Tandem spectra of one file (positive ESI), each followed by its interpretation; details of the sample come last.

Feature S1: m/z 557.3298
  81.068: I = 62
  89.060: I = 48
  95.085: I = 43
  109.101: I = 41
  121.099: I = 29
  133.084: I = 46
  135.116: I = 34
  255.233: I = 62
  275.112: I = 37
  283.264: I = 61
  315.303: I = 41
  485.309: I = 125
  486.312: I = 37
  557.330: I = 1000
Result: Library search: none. No formula scored well. Small ions: 135.116 C10H15+, 109.101 C8H13+, 95.085 C7H11+. RT = 6.5 min

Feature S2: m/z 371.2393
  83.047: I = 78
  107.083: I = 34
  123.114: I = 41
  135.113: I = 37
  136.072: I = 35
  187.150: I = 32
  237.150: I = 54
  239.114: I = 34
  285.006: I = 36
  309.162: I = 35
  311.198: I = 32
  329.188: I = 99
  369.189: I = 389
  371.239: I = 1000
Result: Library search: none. No formula scored well. RT = 3.5 min

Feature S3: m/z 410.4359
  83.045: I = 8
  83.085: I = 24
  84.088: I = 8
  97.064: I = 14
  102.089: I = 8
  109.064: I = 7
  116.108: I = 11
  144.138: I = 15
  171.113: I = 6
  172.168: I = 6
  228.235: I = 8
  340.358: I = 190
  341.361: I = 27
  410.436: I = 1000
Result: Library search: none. No formula scored well. Small ions: 144.138 C8H18NO+, 83.085 C6H11+. RT = 9.3 min

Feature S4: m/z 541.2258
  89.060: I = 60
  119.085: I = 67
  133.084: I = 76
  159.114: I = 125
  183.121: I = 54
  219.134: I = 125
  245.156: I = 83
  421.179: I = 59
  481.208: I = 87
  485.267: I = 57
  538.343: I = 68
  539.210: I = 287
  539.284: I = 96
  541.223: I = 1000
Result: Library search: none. No formula scored well. Small ions: 119.085 C9H11+, 89.060 C4H9O2+. Possible markers: 89.060 (polyethylene glycol unit). RT = 3.5 min

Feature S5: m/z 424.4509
  85.100: I = 36 <C6H13+>
  116.113: I = 20
  135.116: I = 16 <C10H15+>
  145.088: I = 22
  166.093: I = 21
  172.175: I = 15
  173.169: I = 13
  212.145: I = 14
  279.087: I = 13
  340.355: I = 134 <C22H46NO+ (loss of C6H12)>
  341.366: I = 48
  342.359: I = 20
  422.389: I = 24
  424.451: I = 1000 <precursor>
Result: Ion formula probably C28H58NO+. (p = 0.83). RT = 9.5 min.
Structure candidates for C28H57NO [M+H]+, most likely first: 0.13 N-hexan-3-yldocosanamide, CCCCCCCCCCCCCCCCCCCCCC(=O)NC(CC)CCC | 0.10 N-hexyldocosanamide, CCCCCCCCCCCCCCCCCCCCCC(=O)NCCCCCC | 0.77 none of these

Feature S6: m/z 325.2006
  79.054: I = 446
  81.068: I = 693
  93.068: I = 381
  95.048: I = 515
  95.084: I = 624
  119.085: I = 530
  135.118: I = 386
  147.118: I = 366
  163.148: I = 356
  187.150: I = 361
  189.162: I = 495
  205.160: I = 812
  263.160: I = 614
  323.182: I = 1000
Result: C18H29O5+; most likely C18H28O5 as [M+H]+. No structure assigned. RT = 4.1 min

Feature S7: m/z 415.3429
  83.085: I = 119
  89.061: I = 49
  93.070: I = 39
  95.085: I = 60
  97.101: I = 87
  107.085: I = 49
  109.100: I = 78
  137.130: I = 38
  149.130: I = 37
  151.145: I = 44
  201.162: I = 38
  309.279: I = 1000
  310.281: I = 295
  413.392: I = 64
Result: Ion formula probably C24H47O5+. RT = 7.0 min

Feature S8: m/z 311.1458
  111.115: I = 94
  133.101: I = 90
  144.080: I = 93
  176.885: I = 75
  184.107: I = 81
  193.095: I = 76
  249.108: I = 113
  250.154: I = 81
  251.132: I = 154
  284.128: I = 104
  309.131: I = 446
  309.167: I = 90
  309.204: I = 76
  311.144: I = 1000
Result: Ion formula probably C14H24NaO6+. This ion alone may not settle the call. RT = 3.2 min

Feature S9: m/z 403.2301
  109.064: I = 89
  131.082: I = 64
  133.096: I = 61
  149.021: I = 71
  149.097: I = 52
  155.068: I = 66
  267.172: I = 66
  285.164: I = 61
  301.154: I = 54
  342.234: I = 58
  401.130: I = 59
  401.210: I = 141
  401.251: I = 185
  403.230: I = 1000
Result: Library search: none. No formula scored well. Small ions: 133.096 C5H13N2O2+, 109.064 C7H9O+. RT = 3.3 min

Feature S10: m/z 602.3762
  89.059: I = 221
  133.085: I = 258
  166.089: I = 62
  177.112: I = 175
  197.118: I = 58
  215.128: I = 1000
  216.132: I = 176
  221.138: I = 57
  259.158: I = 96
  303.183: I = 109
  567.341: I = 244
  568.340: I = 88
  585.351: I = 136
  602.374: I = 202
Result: Composition C27H56NO13+; not identified further. This scan alone may not settle the call. RT = 3.1 min

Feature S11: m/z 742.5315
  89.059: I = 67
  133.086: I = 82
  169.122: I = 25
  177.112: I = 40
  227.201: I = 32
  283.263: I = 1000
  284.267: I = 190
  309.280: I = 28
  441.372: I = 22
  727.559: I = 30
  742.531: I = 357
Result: Ion formula probably C37H76NO13+. RT = 7.1 min

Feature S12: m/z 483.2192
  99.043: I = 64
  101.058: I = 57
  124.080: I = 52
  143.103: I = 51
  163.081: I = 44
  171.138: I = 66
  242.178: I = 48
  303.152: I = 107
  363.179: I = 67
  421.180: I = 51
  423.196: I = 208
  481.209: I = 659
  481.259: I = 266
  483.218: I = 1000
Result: Ion formula probably C22H36NaO10+. This ion alone may not settle the call. RT = 3.6 min

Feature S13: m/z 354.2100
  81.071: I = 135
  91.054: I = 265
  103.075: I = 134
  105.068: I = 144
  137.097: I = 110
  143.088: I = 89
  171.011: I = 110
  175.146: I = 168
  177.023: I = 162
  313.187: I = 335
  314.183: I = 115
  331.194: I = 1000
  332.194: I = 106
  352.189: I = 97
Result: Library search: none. No formula scored well. Small ions: 103.075 C5H11O2+, 91.054 C7H7+. Possible markers: 91.054 (benzyl or tropylium). RT = 4.2 min

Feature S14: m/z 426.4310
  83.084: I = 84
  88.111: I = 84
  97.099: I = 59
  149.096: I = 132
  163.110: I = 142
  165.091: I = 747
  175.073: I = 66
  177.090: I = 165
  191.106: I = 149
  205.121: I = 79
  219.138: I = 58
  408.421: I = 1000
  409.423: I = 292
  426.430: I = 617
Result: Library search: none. No formula scored well. Small ions: 149.096 C10H13O+. RT = 8.6 min

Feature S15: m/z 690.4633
  89.059: I = 80 <C4H9O2+ (*CCOCCO)>
  133.085: I = 77 <C6H13O3+ (*CCOCCOCCO)>
  171.137: I = 1000 <C10H19O2+ (*CCOC(=O)CCCCCCC)>
  172.141: I = 106
  177.110: I = 44 <C8H17O4+ (*CCOCCOCCOCCO)>
  303.216: I = 25
  673.438: I = 82
  674.441: I = 25
  690.464: I = 210 <precursor>
Result: [M+NH4]+ of C32H64O14, probably CCCCCCCC(=O)OCCOCCOCCOCCOCCOCCOCCOCCOCCOCCOCCOCCO. Class: Fatty Acyls. (p = 0.78). RT = 3.9 min.
Structure candidates for C32H64O14 [M+NH4]+, most likely first: 0.78 CCCCCCCC(=O)OCCOCCOCCOCCOCCOCCOCCOCCOCCOCCOCCOCCO | 0.22 none of these

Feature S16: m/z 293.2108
  79.053: I = 41
  81.033: I = 55 <C5H5O+>
  81.070: I = 41 <C6H9+>
  105.069: I = 33
  123.079: I = 66 <C8H11O+ (loss of C10H18O2)>
  136.119: I = 31
  147.118: I = 43
  149.097: I = 39
  169.100: I = 36
  171.138: I = 1000 <C10H19O2+ (loss of C8H10O)>
  172.142: I = 33
  223.138: I = 30
  275.205: I = 57
  293.211: I = 621 <precursor>
Result: C18H29O3+; most likely C18H28O3 as [M+H]+. No structure assigned. (p = 0.70). RT = 3.7 min.
Structure candidates for C18H28O3 [M+H]+, most likely first: 0.14 12,13(S)-EOTrE, CCC=CCC1OC1=CC=CCCCCCCCC(=O)O | 0.06 FA 18:4+1O, CCC=CCC1C(=O)C=CC1CCCCCCCC(=O)O | 0.06 10-OPDA, CCC=CCC1C=CC(=O)C1CCCCCCCC(=O)O | 0.74 none of these

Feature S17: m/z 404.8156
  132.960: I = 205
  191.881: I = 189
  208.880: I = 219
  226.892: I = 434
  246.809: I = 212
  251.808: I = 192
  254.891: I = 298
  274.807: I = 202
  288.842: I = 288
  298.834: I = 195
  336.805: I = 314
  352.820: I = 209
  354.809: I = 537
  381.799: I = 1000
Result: Likely inorganic or metal-containing ion. (p = 0.65). RT = 10.5 min

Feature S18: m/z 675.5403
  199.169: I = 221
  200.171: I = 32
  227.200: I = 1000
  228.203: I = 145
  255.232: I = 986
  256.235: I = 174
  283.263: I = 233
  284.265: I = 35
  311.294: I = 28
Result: Ion formula probably C38H75O9+. This ion alone may not settle the call. RT = 9.1 min

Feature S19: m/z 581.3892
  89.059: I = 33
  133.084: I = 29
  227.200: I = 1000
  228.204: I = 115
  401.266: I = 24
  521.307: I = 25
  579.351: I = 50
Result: Ion formula probably C29H57O11+. RT = 5.8 min

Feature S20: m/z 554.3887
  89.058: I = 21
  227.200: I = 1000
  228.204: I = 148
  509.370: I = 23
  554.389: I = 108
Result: C27H56NO10+; most likely C27H52O10 as [M+NH4]+. No structure assigned. RT = 5.8 min

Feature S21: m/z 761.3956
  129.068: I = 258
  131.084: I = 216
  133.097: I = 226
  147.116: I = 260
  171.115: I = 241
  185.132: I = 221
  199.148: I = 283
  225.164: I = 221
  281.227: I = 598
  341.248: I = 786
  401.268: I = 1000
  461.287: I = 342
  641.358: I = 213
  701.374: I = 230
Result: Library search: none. No formula scored well. Small ions: 171.115 C13H15+, 147.116 C11H15+. RT = 5.1 min

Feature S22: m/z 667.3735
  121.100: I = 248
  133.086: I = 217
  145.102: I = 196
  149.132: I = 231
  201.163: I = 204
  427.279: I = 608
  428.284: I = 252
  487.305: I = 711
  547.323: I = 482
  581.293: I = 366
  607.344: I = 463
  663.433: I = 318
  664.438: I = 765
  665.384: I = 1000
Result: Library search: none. No formula scored well. Small ions: 149.132 C11H17+, 133.086 C6H13O3+, 121.100 C9H13+. Possible markers: 133.086 (polyethylene glycol unit). RT = 5.9 min

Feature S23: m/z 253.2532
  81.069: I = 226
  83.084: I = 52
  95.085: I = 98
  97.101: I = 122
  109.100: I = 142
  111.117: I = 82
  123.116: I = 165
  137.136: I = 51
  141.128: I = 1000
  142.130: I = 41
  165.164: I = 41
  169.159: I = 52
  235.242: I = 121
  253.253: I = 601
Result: C17H33O+; most likely C17H32O as [M+H]+. No structure assigned. RT = 5.6 min

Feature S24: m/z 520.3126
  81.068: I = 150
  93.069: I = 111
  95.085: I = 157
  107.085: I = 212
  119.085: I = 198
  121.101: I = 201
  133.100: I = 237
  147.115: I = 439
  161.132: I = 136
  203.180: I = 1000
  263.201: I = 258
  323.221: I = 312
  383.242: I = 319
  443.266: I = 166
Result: C25H46NO10+; most likely C25H42O10 as [M+NH4]+. No structure assigned. RT = 4.7 min

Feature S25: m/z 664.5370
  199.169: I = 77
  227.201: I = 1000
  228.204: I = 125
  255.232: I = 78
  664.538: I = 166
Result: Ion formula probably C36H74NO9+. This scan alone may not settle the call. RT = 8.6 min

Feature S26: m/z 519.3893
  171.138: I = 1000 <C10H19O2+>
  172.142: I = 76
  199.169: I = 996 <C12H23O2+>
  200.172: I = 140
  283.263: I = 155
  284.269: I = 24
  309.275: I = 59
Result: C28H55O8+; most likely C28H54O8 as [M+H]+. No structure assigned. This ion alone may not settle the call. (p = 0.71). RT = 7.1 min

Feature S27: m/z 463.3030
  81.067: I = 17
  87.043: I = 17 <C4H7O2+>
  89.059: I = 26
  111.042: I = 15 <C4H8NaO2+>
  133.085: I = 17
  135.116: I = 32 <C10H15+>
  199.101: I = 14
  205.192: I = 49
  206.202: I = 14
  227.201: I = 129
  245.222: I = 18
  337.161: I = 15 <C16H26NaO6+ (loss of C9H18)>
  405.259: I = 26 <C22H38NaO5+ (loss of C3H6O)>
  463.302: I = 1000 <precursor>
Result: Ion formula probably C25H44NaO6+. (p = 0.52). RT = 5.5 min

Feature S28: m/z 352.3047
  85.101: I = 69 <C6H13+>
  89.059: I = 247
  107.070: I = 85 <C4H11O3+>
  109.099: I = 39
  123.115: I = 32
  133.085: I = 311
  135.116: I = 52 <C10H15+>
  136.053: I = 29
  151.094: I = 170
  177.113: I = 57
  195.122: I = 1000 <C8H19O5+ (loss of C10H23N)>
  196.127: I = 57
  233.191: I = 54
  335.281: I = 75
Result: Ion formula probably C18H42NO5+. This ion alone may not settle the call. (p = 0.85). RT = 4.8 min

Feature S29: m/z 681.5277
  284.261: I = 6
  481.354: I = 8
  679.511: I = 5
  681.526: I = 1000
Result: Ion formula probably C38H74NaO8+. This ion alone may not settle the call. RT = 9.5 min

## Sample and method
Sample origin: Homo sapiens
Instrument: maXis
This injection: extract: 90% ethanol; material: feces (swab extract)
Dataset: AMG 500 09202016
Keywords: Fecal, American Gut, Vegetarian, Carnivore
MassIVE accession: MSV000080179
